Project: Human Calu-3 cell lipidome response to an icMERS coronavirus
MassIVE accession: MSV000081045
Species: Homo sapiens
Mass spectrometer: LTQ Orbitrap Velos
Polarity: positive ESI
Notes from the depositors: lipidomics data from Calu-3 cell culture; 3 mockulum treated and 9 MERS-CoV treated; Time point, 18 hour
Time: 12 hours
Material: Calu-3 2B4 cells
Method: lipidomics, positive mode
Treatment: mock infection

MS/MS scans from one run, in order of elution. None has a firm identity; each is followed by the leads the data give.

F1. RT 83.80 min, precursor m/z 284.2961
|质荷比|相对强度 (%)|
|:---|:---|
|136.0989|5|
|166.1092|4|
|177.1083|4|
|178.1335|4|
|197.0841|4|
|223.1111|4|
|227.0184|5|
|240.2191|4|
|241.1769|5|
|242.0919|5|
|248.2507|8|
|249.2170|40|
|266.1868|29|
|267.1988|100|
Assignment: Ion formula probably C18H38NO+. This scan alone may not settle the call. Much of the strong signal is not assigned to this ion.

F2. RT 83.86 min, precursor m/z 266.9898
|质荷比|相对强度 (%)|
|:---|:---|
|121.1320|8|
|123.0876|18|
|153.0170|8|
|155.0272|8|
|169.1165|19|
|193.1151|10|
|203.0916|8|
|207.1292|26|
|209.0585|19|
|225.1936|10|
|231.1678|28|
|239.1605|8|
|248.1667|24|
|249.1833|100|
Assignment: Reads as inorganic or metal-containing ion. This scan alone may not settle the call. Confidence 0.78.

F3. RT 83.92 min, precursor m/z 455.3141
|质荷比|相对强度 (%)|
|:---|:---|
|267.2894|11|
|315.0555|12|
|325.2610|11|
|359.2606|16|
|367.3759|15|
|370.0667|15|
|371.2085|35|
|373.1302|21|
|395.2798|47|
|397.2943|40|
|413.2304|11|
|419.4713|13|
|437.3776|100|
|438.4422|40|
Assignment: Ion formula probably C27H44NaO4+. This scan alone may not settle the call.

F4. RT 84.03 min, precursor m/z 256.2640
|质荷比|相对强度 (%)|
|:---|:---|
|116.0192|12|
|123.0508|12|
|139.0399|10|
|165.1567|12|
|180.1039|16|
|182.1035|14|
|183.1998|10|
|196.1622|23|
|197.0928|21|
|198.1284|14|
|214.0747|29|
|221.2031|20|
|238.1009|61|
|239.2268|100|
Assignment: Ion formula probably C16H34NO+. This scan alone may not settle the call. Much of the strong signal is not assigned to this ion.

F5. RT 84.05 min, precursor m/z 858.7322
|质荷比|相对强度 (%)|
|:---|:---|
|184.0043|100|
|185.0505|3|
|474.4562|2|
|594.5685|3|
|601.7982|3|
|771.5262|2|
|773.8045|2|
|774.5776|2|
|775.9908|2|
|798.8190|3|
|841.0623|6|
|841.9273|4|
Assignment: Ion formula probably C50H101NO7P+. This scan alone may not settle the call.

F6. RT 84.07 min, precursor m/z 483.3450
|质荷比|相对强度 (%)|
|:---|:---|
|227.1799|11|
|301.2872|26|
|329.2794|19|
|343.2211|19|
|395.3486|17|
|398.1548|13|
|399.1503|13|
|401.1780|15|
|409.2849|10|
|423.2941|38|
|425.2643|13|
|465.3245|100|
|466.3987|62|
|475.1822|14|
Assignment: Ion formula probably C29H48NaO4+. Another ion of the same compound would help confirm this.

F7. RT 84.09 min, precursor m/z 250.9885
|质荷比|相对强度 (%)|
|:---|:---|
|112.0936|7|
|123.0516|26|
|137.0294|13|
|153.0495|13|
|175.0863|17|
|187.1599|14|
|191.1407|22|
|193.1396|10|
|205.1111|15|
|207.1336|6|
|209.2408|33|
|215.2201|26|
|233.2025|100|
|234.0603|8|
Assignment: Reads as inorganic or metal-containing ion. This scan alone may not settle the call. Confidence 0.78.

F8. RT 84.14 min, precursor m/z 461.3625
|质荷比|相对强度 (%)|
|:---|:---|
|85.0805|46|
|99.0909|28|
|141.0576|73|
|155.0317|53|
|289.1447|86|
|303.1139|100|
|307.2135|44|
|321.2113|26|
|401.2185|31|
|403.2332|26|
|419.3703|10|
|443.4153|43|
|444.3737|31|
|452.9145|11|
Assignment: Ion formula probably C29H49O4+. This scan alone may not settle the call. Much of the strong signal is not assigned to this ion.

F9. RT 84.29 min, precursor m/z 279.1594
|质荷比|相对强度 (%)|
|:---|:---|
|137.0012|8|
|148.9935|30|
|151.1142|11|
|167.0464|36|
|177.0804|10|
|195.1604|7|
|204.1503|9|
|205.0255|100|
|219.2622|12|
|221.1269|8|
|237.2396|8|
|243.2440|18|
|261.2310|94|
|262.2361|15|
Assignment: Ion formula C16H23O4+; adduct and structure open. This scan alone may not settle the call. Much of the strong signal is not assigned to this ion.

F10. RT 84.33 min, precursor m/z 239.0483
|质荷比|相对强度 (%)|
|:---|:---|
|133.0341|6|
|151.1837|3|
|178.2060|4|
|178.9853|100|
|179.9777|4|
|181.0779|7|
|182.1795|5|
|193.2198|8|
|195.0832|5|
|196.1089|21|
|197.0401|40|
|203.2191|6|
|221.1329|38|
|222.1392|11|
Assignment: Reads as inorganic or metal-containing ion. This scan alone may not settle the call. Confidence 0.77.

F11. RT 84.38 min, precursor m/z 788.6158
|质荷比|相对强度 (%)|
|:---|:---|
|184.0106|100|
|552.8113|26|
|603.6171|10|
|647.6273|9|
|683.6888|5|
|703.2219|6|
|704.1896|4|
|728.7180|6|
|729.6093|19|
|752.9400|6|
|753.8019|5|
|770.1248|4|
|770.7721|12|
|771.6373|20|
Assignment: Ion formula probably C44H87NO8P+. This scan alone may not settle the call.

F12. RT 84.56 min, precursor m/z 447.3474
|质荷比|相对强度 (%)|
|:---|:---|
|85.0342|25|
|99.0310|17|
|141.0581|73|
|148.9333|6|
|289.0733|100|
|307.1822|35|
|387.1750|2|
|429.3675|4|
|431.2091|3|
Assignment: Ion formula probably C28H47O4+. This scan alone may not settle the call. Much of the strong signal is not assigned to this ion.

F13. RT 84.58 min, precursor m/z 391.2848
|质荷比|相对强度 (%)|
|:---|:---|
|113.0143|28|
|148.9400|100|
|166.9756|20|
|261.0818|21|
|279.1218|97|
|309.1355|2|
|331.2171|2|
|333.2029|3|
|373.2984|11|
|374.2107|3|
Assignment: Ion formula probably C24H39O4+. This scan alone may not settle the call. Much of the strong signal is not assigned to this ion.

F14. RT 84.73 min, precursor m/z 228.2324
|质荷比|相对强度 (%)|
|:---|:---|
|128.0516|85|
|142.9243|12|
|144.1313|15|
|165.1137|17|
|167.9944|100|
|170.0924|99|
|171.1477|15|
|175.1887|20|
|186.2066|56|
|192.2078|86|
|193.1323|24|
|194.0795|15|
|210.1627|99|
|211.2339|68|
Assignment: Ion formula probably C14H30NO+. Much of the strong signal is not assigned to this ion.

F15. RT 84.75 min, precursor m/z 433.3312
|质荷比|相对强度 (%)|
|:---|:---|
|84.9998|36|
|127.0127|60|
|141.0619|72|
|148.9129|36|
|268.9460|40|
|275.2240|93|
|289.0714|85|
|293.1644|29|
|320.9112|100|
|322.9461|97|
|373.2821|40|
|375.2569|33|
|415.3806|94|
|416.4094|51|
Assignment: Ion formula probably C27H45O4+. This scan alone may not settle the call. Much of the strong signal is not assigned to this ion.

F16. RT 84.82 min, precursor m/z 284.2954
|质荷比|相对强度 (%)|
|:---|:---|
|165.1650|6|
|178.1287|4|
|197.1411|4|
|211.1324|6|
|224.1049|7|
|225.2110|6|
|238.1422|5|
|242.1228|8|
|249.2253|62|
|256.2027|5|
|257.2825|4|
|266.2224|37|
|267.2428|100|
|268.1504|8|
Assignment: Ion formula C18H38NO+; adduct and structure open. This scan alone may not settle the call. Much of the strong signal is not assigned to this ion.

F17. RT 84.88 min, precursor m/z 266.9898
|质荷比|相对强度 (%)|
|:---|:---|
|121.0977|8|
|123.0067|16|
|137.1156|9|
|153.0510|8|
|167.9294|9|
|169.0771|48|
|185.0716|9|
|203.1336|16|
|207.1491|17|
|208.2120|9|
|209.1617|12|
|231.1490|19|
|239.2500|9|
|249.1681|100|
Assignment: Reads as inorganic or metal-containing ion. This scan alone may not settle the call. Confidence 0.78.

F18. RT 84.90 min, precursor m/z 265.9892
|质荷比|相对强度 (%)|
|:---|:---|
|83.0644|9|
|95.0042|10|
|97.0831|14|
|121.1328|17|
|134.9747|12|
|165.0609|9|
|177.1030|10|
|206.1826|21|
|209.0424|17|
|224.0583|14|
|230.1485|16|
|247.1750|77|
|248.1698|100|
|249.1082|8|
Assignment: Reads as inorganic or metal-containing ion. This scan alone may not settle the call. Confidence 0.78.

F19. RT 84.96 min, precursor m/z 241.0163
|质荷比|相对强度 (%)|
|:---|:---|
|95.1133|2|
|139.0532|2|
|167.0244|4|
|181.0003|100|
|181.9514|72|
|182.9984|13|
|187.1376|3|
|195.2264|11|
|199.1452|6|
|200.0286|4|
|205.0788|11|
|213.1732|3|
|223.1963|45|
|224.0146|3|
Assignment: Reads as inorganic or metal-containing ion. This scan alone may not settle the call. Confidence 0.78.

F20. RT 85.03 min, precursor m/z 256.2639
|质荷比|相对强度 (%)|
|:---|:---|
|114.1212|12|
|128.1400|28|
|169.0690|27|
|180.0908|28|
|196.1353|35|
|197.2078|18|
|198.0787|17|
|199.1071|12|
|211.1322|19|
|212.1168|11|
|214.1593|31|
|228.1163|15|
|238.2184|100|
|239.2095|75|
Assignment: Ion formula probably C16H34NO+. This scan alone may not settle the call. Much of the strong signal is not assigned to this ion.

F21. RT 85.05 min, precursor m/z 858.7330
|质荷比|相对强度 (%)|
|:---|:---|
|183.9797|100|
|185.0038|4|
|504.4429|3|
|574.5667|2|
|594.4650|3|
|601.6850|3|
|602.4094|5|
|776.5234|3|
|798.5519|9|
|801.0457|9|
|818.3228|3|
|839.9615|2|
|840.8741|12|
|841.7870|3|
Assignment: Ion formula probably C50H101NO7P+. This scan alone may not settle the call.

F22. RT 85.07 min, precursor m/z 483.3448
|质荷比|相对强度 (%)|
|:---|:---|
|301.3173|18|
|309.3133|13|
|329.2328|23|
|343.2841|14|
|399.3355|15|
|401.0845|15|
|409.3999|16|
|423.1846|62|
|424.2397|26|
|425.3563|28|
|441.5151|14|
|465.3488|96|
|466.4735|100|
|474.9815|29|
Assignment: Ion formula probably C29H48NaO4+. Another ion of the same compound would help confirm this.

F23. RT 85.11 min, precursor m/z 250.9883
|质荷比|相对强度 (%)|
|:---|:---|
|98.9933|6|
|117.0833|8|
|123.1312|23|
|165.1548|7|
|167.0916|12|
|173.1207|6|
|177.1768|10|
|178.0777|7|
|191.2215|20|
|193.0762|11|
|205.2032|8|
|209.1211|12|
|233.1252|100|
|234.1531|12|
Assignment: Reads as inorganic or metal-containing ion. This scan alone may not settle the call. Confidence 0.78.

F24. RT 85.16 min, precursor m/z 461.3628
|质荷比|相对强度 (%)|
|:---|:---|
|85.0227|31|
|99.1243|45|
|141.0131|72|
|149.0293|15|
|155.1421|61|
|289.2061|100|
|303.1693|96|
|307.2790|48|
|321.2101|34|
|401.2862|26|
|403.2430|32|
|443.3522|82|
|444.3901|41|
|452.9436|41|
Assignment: Ion formula probably C29H49O4+. Much of the strong signal is not assigned to this ion.

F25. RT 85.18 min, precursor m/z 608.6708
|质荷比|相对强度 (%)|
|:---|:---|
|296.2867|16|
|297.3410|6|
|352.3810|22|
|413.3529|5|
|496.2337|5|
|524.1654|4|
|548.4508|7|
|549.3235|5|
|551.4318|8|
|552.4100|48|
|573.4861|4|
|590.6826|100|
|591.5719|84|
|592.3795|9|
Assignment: Reads as inorganic or metal-containing ion. This scan alone may not settle the call. Confidence 0.78.

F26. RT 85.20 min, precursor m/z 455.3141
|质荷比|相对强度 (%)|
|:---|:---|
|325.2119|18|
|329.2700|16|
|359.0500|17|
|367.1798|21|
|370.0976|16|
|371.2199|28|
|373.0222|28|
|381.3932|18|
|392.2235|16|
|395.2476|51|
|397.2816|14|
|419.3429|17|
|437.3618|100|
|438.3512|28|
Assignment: Ion formula probably C27H44NaO4+. Another ion of the same compound would help confirm this.

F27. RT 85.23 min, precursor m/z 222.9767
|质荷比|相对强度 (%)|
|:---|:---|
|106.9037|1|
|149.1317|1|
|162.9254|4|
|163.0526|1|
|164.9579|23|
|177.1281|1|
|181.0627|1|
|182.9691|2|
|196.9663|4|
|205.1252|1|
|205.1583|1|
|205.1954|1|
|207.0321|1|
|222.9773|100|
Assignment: Reads as inorganic or metal-containing ion. Confidence 0.80.

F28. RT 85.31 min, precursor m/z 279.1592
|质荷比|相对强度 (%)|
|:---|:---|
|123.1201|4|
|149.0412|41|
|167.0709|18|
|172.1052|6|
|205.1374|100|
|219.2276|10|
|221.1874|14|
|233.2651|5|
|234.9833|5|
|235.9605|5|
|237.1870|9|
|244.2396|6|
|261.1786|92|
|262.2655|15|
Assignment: Ion formula probably C16H23O4+. Much of the strong signal is not assigned to this ion.

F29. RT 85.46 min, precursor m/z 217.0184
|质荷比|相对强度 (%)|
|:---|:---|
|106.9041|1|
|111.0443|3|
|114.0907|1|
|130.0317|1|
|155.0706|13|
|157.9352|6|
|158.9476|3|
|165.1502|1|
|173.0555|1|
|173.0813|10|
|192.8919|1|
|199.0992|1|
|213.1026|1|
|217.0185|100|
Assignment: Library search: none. No confident formula. Fragments with one fitting formula: 111.0443 C6H7O2+.
